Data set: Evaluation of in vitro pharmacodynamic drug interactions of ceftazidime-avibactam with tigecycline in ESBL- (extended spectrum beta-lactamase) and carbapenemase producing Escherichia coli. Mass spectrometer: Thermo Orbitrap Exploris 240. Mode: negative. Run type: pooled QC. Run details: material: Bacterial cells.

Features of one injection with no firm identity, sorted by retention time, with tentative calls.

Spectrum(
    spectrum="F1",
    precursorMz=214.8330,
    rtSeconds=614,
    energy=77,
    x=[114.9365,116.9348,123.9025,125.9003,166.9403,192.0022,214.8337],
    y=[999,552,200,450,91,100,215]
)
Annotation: Reads as inorganic or metal-containing ion.

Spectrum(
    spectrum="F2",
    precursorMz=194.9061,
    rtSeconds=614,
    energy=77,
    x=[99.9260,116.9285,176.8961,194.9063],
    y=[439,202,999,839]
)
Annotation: Reads as inorganic or metal-containing ion.

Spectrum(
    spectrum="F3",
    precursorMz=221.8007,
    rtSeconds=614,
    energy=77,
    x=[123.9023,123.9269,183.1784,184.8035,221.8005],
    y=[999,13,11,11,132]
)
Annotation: Reads as inorganic or metal-containing ion.

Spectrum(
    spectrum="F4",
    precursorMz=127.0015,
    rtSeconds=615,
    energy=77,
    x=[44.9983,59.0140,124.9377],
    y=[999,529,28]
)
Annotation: Reads as salt cluster ion (C3H4O4Na-). This scan alone may not settle the call.

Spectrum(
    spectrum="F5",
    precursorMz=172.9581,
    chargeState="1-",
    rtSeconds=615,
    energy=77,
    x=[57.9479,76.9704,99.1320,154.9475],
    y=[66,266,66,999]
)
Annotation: Reads as inorganic or metal-containing ion.

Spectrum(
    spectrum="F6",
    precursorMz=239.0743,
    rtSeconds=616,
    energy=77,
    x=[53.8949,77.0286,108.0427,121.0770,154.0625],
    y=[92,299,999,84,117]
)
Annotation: Unknown.

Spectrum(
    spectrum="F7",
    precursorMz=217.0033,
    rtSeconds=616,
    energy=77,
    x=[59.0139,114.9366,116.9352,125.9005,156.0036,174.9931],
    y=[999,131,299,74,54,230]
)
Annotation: Neutral losses: C2H2O to 174.9931. Formula candidates: C4H11O6P2-, score 0.28.

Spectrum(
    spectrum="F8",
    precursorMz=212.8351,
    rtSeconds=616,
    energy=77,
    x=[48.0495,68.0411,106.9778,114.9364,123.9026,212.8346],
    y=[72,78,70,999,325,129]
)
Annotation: Reads as inorganic or metal-containing ion.

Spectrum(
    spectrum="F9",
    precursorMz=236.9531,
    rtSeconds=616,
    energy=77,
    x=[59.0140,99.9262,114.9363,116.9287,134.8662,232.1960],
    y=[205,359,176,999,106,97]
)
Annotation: Reads as inorganic or metal-containing ion. This scan alone may not settle the call.

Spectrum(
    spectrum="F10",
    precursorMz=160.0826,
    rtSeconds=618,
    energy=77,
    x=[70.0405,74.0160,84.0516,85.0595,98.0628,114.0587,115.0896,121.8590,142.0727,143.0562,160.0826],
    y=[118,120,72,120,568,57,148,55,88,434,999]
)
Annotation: Neutral losses: NH3 to 143.0562, H2O to 142.0727.

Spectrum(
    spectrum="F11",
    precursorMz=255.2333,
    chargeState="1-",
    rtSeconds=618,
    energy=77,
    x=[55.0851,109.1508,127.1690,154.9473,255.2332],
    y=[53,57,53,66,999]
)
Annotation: Ion formula C16H31O2-; adduct and structure open.

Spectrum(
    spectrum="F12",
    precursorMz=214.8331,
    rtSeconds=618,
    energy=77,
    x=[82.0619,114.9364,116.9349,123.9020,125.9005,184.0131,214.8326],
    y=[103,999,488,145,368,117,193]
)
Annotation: Reads as inorganic or metal-containing ion.

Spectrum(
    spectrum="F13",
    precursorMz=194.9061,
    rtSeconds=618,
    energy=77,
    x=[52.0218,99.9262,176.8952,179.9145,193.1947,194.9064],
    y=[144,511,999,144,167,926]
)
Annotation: Reads as inorganic or metal-containing ion.

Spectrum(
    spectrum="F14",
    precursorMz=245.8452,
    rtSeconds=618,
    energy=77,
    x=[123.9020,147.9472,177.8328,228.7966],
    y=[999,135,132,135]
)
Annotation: Reads as inorganic or metal-containing ion.

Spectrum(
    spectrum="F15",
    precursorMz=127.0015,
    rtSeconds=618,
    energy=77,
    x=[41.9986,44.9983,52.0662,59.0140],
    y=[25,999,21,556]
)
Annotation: Reads as salt cluster ion (C3H4O4Na-).
